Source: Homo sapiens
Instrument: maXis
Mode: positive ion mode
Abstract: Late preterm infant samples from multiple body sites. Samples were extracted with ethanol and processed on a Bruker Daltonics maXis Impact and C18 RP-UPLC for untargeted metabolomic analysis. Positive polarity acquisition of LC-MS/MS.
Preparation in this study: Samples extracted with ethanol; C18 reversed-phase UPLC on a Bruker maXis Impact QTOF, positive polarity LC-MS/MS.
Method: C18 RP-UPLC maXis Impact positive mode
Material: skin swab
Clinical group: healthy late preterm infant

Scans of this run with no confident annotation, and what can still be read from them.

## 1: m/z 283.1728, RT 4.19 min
281.1760   6
263.2190   5
215.0285   6
147.0838   11
133.0646   12 [C9H9O+]
121.0662   5 [C8H9O+]
108.0537   7
107.0497   100 [C7H7O+]
105.0697   6 [C8H9+]
105.0323   6 [C7H5O+]
95.0482   4 [C6H7O+]
What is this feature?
Ion formula probably C19H23O2+.

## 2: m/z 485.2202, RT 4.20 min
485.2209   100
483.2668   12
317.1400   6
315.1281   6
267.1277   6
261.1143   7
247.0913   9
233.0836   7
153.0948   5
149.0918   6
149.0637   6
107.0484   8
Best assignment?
Ion formula probably C25H34NaO8+. This ion alone may not settle the call.

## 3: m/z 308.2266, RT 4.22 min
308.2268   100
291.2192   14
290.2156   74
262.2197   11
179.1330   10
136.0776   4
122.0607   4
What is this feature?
Mass differences fit H2O to 290.2156, CH2O2 to 262.2197.

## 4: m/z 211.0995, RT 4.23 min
150.0643   7
149.0623   66
147.0368   8
133.0179   5
106.0398   11
105.0697   7 [C8H9+]
105.0336   100 [C7H5O+ benzoyl]
95.0481   12 [C6H7O+]
Identity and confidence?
[M+H]+ of C11H14O4, probably 2-(2-Hydroxyethoxy)ethyl benzoate, O=C(OCCOCCO)c1ccccc1. Likely class: Benzene and substituted derivatives.
Candidates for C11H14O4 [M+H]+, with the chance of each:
2-(2-Hydroxyethoxy)ethyl benzoate, O=C(OCCOCCO)c1ccccc1, p=0.75
not listed, p=0.25

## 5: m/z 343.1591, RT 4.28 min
293.2231   7
189.1327   7
181.0470   6 [C13H6F+]
165.0927   9 [C10H13O2+]
164.0801   12
163.0777   100
155.1100   7
151.1138   6
145.1006   6 [C11H13+]
143.0802   6 [C6H11N2O2+]
141.0935   7
137.0974   7
135.0807   13
133.0962   6 [C5H13N2O2+]
127.1129   7 [C8H15O+]
125.0962   8 [C8H13O+]
123.0805   7
109.0999   9 [C8H13+]
109.0640   7 [C7H9O+]
106.0400   7
105.0337   97
91.0565   6 [C4H8FO+]
What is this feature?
Ion formula probably C18H20FN4O2+. This scan alone may not settle the call.

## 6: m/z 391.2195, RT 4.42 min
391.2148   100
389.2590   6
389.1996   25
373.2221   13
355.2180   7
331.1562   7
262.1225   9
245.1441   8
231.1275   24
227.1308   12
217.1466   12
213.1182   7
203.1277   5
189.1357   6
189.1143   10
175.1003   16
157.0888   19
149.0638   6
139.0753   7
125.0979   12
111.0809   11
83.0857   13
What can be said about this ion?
Small ions: 125.0979 C8H13O+, 83.0857 C6H11+.

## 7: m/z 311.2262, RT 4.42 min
309.1657   6
233.1581   5
229.0360   5
215.0234   7
211.0797   5
197.0153   7
191.1137   6
183.0865   7
165.1292   5 [C11H17O+]
149.0937   6
149.0605   100 [C9H9O2+]
145.1034   6
137.0994   7
125.0988   9
125.0624   11
123.0818   30 [C8H11O+]
109.0641   10 [C7H9O+]
107.0840   6 [C8H11+]
105.0341   37 [C7H5O+]
97.1016   5 [C7H13+]
95.0491   7 [C6H7O+]
93.0712   5 [C7H9+]
What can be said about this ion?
Ion formula probably C18H31O4+.

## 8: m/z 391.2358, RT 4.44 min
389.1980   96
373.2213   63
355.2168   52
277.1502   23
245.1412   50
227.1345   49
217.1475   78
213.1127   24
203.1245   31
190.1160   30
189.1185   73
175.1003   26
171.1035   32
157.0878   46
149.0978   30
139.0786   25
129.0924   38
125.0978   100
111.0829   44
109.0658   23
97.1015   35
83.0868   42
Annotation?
Ion formula probably C19H35O8+. This scan alone may not settle the call.

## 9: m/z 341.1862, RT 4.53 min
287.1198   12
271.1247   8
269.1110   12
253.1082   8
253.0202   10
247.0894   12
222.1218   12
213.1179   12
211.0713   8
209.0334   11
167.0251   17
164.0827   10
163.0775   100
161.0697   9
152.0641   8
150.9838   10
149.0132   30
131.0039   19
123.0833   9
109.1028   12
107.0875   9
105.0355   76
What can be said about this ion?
Small ions: 109.1028 C8H13+, 107.0875 C8H11+.

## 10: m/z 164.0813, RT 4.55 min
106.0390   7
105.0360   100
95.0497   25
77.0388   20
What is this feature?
Ion formula probably C8H10N3O+. Much of the strong signal is not assigned to this ion.

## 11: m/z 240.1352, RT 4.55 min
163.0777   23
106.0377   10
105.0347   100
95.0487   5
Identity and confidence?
Ranked ion formulas (unconfirmed): C11H18N3O3+, score 0.41.

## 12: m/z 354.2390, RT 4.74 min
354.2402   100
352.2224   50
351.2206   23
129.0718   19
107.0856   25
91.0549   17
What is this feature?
Ion formula probably C20H33O5+. The selected precursor is its M+1 isotope peak.

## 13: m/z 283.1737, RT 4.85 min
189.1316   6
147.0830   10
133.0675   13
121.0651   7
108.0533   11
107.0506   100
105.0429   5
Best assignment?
Ranked ion formulas (unconfirmed): C16H27O2S+, score 0.38.

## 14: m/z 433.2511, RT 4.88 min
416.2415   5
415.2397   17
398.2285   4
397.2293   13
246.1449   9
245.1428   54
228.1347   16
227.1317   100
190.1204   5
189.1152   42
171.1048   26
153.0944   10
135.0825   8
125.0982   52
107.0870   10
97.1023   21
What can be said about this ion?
Mass differences fit H2O to 415.2397, 2 H2O to 397.2293. Small ions: 125.0982 C8H13O+, 107.0870 C8H11+, 97.1023 C7H13+.

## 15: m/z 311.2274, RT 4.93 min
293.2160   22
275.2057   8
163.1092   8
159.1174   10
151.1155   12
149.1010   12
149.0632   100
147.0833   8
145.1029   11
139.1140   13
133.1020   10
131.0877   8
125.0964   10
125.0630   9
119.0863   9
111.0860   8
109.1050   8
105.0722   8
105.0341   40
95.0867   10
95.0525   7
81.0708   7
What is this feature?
Mass differences fit H2O to 293.2160. Small ions: 95.0867 C7H11+, 81.0708 C6H9+.

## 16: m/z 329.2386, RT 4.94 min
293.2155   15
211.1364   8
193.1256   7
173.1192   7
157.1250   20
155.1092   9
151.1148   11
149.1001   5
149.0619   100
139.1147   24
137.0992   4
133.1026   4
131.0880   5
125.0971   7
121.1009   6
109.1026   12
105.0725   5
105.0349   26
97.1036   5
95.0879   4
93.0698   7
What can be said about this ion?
Mass differences fit 2 H2O to 293.2155. Small ions: 109.1026 C8H13+.

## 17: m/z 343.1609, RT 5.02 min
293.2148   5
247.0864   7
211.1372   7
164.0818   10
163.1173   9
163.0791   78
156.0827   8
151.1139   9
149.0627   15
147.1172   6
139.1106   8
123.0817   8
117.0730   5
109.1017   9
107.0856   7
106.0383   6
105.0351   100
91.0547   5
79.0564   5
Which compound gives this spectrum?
Ion formula probably C20H24ClN2O+. This scan alone may not settle the call. Much of the strong signal is not assigned to this ion.

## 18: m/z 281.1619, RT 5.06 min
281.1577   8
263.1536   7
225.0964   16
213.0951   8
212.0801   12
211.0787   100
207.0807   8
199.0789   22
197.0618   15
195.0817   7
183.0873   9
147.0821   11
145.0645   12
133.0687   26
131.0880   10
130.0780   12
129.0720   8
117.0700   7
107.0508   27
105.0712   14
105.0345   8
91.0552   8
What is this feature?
Ion formula probably C18H21N2O+. This scan alone may not settle the call. Much of the strong signal is not assigned to this ion.

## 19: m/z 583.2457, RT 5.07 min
583.2438   100 [precursor]
581.3649   20
581.2885   8
580.3613   18
524.2289   23
523.2241   70 [C26H35O11+]
464.2745   5
464.2077   9
463.2030   45
404.1803   7
403.1835   19 [C15H31O12+]
344.1661   6
343.1537   14 [C20H23O5+]
337.1140   5 [C13H21O10+]
283.1353   9 [C18H19O3+]
267.1613   11 [C15H23O4+]
219.1406   5 [C14H19O2+]
201.1328   22
183.1240   5
165.0928   5 [C10H13O2+]
143.0878   17
117.0736   6
Identity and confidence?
Ion formula probably C28H39O13+. This scan alone may not settle the call.

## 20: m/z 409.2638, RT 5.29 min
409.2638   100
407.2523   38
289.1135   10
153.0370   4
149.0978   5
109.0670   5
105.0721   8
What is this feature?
Ion formula probably C23H37O6+. This scan alone may not settle the call.

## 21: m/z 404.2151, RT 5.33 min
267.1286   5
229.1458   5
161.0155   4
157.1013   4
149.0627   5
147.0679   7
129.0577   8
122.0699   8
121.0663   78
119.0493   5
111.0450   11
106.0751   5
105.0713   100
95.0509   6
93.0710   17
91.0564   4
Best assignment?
Small ions: 95.0509 C6H7O+, 93.0710 C7H9+.

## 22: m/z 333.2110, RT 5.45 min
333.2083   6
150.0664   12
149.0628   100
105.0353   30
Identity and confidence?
Ranked ion formulas (unconfirmed): C17H33O4S+, score 0.08.
